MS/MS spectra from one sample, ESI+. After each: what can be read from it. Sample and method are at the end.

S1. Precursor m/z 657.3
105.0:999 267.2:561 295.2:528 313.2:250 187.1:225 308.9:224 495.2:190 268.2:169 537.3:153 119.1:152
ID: Best ion formula, uncertain: C35H45O12+. Observed at 3.9 min.

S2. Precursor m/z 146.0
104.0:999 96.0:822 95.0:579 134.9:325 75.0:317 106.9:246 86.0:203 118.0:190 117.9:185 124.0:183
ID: Reads as inorganic or metal-containing ion. This scan alone may not settle the call. Observed at 4.0 min.

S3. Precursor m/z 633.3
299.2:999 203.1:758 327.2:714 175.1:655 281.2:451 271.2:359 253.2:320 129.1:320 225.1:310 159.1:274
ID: Best ion formula, uncertain: C33H45O12+. Observed at 4.1 min.

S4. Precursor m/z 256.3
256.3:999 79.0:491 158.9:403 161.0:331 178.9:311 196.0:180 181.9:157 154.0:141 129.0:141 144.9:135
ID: Best ion formula, uncertain: C16H34NO+. This scan alone may not settle the call. Observed at 5.0 min.

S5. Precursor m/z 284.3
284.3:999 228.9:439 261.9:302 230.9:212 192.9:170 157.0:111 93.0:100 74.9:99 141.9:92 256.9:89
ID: Best ion formula, uncertain: C18H38NO+. Observed at 5.3 min.

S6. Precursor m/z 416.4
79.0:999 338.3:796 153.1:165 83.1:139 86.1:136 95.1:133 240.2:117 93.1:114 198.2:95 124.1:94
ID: Best ion formula, uncertain: C27H46NO2+. This scan alone may not settle the call. Observed at 5.4 min.

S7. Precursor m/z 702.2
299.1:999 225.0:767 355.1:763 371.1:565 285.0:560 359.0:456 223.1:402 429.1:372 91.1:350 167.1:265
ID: Reads as siloxane background ion. Observed at 5.4 min.

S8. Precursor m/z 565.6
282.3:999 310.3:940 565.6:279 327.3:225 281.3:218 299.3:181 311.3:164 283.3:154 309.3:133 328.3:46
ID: [M+H]+ of C36H72N2O2; probably N-[2-(hexadecanoylamino)ethyl]octadecanamide, CCCCCCCCCCCCCCCCCC(=O)NCCNC(=O)CCCCCCCCCCCCCCC or a near isomer. Observed at 5.6 min.
Chance of each structure for C36H72N2O2 [M+H]+: 0.73 N-[2-(hexadecanoylamino)ethyl]octadecanamide, CCCCCCCCCCCCCCCCCC(=O)NCCNC(=O)CCCCCCCCCCCCCCC; 0.27 none of these

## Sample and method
Mass spectrometer: Maxis II HD Bruker q-TOF
Preparation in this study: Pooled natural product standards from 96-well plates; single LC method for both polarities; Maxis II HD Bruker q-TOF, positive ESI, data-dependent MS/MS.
Run type: standard
Study: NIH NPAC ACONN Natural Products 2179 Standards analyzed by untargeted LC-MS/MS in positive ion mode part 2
